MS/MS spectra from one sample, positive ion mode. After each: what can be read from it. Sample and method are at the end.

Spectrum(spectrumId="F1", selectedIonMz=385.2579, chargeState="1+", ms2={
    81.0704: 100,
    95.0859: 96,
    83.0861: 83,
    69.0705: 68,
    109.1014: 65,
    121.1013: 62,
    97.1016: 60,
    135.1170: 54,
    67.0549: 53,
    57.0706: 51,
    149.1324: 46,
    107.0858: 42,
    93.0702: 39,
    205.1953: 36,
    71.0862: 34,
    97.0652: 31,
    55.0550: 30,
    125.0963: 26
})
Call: Fragments with one fitting formula: 149.1324 C11H17+, 135.1170 C10H15+, 109.1014 C8H13+, 107.0858 C8H11+, 97.1016 C7H13+, 95.0859 C7H11+, 93.0702 C7H9+, 83.0861 C6H11+, 81.0704 C6H9+, 71.0862 C5H11+, 69.0705 C5H9+, 67.0549 C5H7+, 57.0706 C4H9+, 55.0550 C4H7+. No confident formula. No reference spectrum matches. RT = 5.5 min

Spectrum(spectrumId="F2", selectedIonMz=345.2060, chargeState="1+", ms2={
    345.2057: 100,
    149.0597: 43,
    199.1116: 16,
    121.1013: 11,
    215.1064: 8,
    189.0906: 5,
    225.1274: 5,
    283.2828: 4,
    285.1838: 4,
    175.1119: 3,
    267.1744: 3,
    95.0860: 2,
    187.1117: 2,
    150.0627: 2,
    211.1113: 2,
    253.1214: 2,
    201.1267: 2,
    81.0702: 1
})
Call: Fragments with one fitting formula: 95.0860 C7H11+. No confident formula. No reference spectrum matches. RT = 5.5 min

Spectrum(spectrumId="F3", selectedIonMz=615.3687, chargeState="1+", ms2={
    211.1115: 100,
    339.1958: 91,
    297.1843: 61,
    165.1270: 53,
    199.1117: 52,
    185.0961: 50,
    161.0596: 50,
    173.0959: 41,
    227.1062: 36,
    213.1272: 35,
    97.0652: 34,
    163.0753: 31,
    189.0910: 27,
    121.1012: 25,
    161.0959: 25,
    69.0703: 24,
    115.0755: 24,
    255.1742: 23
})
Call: Fragments with one fitting formula: 69.0703 C5H9+. No confident formula. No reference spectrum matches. RT = 5.5 min

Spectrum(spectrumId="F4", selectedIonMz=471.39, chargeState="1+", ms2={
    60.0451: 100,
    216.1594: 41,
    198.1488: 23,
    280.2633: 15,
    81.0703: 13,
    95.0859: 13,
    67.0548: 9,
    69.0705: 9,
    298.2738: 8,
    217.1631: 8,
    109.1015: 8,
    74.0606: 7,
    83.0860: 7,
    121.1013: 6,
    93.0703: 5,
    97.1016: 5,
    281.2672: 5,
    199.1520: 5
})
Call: Fragments with one fitting formula: 109.1015 C8H13+, 97.1016 C7H13+, 95.0859 C7H11+, 93.0703 C7H9+, 83.0860 C6H11+, 81.0703 C6H9+, 74.0606 C3H8NO+, 69.0705 C5H9+, 67.0548 C5H7+, 60.0451 C2H6NO+. No confident formula. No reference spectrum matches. RT = 5.5 min

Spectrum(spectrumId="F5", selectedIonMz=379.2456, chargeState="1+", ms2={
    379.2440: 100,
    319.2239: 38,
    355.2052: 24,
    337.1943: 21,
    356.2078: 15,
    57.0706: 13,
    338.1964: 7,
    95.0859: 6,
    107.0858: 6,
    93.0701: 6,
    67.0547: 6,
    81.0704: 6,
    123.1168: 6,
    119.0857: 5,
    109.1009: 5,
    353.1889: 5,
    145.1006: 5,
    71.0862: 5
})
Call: Fragments with one fitting formula: 123.1168 C9H15+, 119.0857 C9H11+, 109.1009 C8H13+, 107.0858 C8H11+, 95.0859 C7H11+, 93.0701 C7H9+, 81.0704 C6H9+, 71.0862 C5H11+, 67.0547 C5H7+, 57.0706 C4H9+. No confident formula. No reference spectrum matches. RT = 5.6 min

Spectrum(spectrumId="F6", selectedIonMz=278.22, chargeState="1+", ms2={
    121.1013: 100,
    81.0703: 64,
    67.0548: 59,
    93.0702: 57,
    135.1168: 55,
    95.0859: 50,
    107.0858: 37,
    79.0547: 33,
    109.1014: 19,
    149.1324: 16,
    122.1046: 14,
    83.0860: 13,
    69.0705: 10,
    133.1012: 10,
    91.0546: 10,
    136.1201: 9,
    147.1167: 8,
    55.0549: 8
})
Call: A weak lead: FA 18:3;O, C18H30O3, [M+H-H2O]+. The selected precursor is its M+1 isotope peak. RT = 5.6 min

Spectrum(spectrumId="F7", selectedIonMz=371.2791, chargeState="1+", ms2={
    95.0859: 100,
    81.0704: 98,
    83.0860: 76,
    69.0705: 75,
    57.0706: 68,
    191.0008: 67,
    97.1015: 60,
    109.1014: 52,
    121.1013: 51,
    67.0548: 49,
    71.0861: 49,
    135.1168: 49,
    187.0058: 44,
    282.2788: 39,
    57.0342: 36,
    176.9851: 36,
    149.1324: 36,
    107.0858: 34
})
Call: Fragments with one fitting formula: 149.1324 C11H17+, 135.1168 C10H15+, 109.1014 C8H13+, 107.0858 C8H11+, 97.1015 C7H13+, 95.0859 C7H11+, 83.0860 C6H11+, 81.0704 C6H9+, 71.0861 C5H11+, 69.0705 C5H9+, 67.0548 C5H7+, 57.0706 C4H9+, 57.0342 C3H5O+. No confident formula. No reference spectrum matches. RT = 5.6 min

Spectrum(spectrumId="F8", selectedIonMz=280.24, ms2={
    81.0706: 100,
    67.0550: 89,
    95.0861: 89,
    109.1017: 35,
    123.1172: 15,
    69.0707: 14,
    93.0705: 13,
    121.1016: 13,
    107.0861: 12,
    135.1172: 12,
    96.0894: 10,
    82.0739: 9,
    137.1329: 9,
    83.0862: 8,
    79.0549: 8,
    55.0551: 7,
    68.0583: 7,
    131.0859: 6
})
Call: Fragments with one fitting formula: 137.1329 C10H17+, 135.1172 C10H15+, 123.1172 C9H15+, 109.1017 C8H13+, 107.0861 C8H11+, 95.0861 C7H11+, 93.0705 C7H9+, 83.0862 C6H11+, 81.0706 C6H9+, 79.0549 C6H7+, 69.0707 C5H9+, 67.0550 C5H7+, 55.0551 C4H7+. No confident formula. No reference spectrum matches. RT = 5.6 min

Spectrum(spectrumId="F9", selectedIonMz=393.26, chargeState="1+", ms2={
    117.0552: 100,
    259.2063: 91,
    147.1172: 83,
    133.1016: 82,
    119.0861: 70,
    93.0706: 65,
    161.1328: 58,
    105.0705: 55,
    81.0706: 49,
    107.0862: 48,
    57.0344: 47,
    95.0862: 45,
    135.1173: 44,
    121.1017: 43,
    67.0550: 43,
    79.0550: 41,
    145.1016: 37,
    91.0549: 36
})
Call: Fragments with one fitting formula: 161.1328 C12H17+, 147.1172 C11H15+, 145.1016 C11H13+, 135.1173 C10H15+, 133.1016 C10H13+, 119.0861 C9H11+, 117.0552 C5H9O3+, 107.0862 C8H11+, 105.0705 C8H9+, 95.0862 C7H11+, 93.0706 C7H9+, 91.0549 C7H7+, 81.0706 C6H9+, 79.0550 C6H7+, 67.0550 C5H7+, 57.0344 C3H5O+. No confident formula. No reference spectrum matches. RT = 5.6 min

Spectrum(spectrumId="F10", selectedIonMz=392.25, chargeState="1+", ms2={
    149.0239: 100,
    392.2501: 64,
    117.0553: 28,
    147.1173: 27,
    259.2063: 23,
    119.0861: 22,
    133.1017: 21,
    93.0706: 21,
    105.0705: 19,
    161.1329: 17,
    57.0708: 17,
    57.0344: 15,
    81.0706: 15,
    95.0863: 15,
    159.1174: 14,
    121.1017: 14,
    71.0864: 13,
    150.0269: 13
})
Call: Fragments with one fitting formula: 161.1329 C12H17+, 159.1174 C12H15+, 147.1173 C11H15+, 133.1017 C10H13+, 119.0861 C9H11+, 117.0553 C5H9O3+, 105.0705 C8H9+, 95.0863 C7H11+, 93.0706 C7H9+, 81.0706 C6H9+, 71.0864 C5H11+, 57.0708 C4H9+, 57.0344 C3H5O+. No confident formula. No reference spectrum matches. RT = 5.6 min

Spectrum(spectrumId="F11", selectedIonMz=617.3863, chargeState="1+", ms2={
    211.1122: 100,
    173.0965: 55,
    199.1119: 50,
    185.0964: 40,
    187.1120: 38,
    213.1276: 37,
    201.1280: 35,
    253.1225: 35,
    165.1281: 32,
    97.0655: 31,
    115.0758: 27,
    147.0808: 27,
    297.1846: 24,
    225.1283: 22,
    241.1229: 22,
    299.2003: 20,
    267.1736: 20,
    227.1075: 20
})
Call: Fragments with one fitting formula: 97.0655 C6H9O+. No confident formula. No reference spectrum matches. RT = 5.6 min

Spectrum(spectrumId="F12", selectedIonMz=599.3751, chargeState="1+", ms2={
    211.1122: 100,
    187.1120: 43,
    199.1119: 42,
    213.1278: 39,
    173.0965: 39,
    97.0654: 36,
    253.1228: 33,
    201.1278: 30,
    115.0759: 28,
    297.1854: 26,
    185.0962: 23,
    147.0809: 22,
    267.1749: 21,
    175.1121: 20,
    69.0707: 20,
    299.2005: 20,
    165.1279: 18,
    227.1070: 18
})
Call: Fragments with one fitting formula: 97.0654 C6H9O+, 69.0707 C5H9+. No confident formula. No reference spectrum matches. RT = 5.6 min

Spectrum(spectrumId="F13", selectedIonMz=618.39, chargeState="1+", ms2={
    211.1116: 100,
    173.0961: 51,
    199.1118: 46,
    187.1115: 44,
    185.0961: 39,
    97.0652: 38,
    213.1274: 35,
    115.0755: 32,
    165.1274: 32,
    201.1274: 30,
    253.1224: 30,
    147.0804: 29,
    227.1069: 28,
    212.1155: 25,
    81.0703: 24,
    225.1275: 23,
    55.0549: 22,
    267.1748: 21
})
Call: Fragments with one fitting formula: 81.0703 C6H9+, 55.0549 C4H7+. No confident formula. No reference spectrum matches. RT = 5.6 min

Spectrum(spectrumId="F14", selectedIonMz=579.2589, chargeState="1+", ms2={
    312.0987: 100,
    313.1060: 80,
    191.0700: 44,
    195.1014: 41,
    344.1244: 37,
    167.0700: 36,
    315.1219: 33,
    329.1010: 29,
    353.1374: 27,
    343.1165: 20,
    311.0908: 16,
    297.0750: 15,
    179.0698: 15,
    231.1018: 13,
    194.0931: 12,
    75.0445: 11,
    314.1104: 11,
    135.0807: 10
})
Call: Fragments with one fitting formula: 75.0445 C3H7O2+. No confident formula. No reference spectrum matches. RT = 5.6 min

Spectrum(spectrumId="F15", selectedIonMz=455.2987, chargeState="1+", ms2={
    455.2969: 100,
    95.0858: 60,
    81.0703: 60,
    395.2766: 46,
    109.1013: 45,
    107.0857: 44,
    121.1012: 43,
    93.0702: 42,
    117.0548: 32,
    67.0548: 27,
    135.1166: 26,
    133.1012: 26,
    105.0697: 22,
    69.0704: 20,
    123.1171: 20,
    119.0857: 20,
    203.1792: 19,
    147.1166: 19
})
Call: Fragments with one fitting formula: 147.1166 C11H15+, 135.1166 C10H15+, 133.1012 C10H13+, 123.1171 C9H15+, 119.0857 C9H11+, 117.0548 C5H9O3+, 109.1013 C8H13+, 107.0857 C8H11+, 105.0697 C8H9+, 95.0858 C7H11+, 93.0702 C7H9+, 81.0703 C6H9+, 69.0704 C5H9+, 67.0548 C5H7+. No confident formula. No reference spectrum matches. RT = 5.6 min

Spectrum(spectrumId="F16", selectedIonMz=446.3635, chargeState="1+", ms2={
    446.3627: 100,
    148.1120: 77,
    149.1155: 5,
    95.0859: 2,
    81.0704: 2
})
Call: Fragments with one fitting formula: 148.1120 C10H14N+. No confident formula. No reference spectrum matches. RT = 5.6 min

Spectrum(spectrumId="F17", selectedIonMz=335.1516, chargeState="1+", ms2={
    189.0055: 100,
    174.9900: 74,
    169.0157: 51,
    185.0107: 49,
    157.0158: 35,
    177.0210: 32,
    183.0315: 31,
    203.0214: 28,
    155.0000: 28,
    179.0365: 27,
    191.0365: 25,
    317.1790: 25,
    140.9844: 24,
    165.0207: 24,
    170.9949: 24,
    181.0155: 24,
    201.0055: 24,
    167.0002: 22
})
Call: Probably not a sample metabolite as such: nickel adduct ion, NiC16H27N3O+. RT = 5.7 min

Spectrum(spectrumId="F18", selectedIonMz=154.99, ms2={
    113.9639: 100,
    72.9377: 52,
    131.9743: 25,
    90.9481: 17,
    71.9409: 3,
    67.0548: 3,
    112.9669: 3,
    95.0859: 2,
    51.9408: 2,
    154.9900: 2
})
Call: Reads as inorganic or metal-containing ion. RT = 5.7 min

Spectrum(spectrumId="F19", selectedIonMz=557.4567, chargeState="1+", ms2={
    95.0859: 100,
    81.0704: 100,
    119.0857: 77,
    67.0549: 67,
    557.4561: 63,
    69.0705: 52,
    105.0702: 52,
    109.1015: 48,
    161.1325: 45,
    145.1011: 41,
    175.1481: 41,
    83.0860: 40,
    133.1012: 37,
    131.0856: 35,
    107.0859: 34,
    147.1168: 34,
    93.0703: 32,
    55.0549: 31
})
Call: Fragments with one fitting formula: 161.1325 C12H17+, 147.1168 C11H15+, 145.1011 C11H13+, 133.1012 C10H13+, 131.0856 C10H11+, 119.0857 C9H11+, 109.1015 C8H13+, 107.0859 C8H11+, 105.0702 C8H9+, 95.0859 C7H11+, 93.0703 C7H9+, 83.0860 C6H11+, 81.0704 C6H9+, 69.0705 C5H9+, 67.0549 C5H7+, 55.0549 C4H7+. No confident formula. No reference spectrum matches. RT = 5.7 min

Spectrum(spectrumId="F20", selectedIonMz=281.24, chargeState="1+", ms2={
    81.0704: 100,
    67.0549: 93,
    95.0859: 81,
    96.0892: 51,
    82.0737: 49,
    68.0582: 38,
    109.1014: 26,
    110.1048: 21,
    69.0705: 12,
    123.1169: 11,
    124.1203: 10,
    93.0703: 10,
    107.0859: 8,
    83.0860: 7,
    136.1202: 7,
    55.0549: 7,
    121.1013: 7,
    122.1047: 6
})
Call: Fragments with one fitting formula: 81.0704 C6H9+, 69.0705 C5H9+, 67.0549 C5H7+, 55.0549 C4H7+. No confident formula. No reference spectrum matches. RT = 5.7 min

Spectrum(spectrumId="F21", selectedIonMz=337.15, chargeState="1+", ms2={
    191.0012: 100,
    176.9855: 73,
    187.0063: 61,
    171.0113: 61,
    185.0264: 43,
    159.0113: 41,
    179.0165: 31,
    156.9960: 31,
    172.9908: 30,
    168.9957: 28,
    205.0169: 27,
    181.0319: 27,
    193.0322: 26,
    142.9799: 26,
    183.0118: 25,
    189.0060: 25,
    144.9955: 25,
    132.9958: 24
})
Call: No confident formula. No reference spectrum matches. RT = 5.7 min

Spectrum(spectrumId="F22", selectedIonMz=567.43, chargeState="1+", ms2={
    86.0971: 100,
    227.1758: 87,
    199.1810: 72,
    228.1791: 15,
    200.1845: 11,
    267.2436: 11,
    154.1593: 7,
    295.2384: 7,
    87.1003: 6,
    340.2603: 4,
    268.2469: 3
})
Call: [M+H]+ of C30H55N5O5; a weak lead is Viscumamide, CCC(C)C1NC(=O)C(CC(C)C)NC(=O)C(C(C)CC)NC(=O)C(CC(C)C)NC(=O)C(CC(C)C)NC1=O or something close to it. Likely class: Carboxylic acids and derivatives. The selected precursor is its M+1 isotope peak. RT = 5.7 min

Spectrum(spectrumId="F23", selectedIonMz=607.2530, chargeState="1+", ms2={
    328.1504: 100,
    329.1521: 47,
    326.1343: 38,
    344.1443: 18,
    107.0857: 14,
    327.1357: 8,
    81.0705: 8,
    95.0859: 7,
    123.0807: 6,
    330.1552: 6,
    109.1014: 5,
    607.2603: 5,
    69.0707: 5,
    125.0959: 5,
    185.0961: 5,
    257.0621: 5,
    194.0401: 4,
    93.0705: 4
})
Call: Fragments with one fitting formula: 109.1014 C8H13+, 107.0857 C8H11+, 95.0859 C7H11+, 81.0705 C6H9+. No confident formula. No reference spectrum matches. RT = 5.7 min

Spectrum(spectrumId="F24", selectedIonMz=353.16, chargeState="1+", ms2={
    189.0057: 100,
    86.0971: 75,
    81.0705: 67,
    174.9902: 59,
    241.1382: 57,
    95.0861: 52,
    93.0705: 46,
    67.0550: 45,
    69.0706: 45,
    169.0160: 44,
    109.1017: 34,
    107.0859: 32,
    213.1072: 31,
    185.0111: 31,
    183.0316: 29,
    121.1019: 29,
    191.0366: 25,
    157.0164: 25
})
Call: Reads as metal adduct ion. RT = 5.7 min

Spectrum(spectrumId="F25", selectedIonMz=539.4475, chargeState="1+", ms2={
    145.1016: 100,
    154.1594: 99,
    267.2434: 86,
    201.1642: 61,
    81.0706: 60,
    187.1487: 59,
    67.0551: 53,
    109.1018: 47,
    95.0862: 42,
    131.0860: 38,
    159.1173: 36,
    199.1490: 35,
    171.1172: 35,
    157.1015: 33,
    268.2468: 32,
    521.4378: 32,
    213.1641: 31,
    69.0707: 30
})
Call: Fragments with one fitting formula: 171.1172 C13H15+, 159.1173 C12H15+, 157.1015 C12H13+, 154.1594 C10H20N+, 145.1016 C11H13+, 131.0860 C10H11+, 109.1018 C8H13+, 95.0862 C7H11+, 81.0706 C6H9+, 69.0707 C5H9+, 67.0551 C5H7+. No confident formula. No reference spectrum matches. RT = 5.7 min

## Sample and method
Organism: Euphorbiaceae
Mass spectrometer: Q-Exactive Plus
Preparation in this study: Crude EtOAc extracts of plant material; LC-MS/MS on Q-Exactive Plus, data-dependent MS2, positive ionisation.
Material: plant crude extract
Method: Q-Exactive Plus, ddMS2, positive mode
Extract: ethyl acetate
Setting: New Caledonia
Project: New Caledonian Euphorbiaceae part2
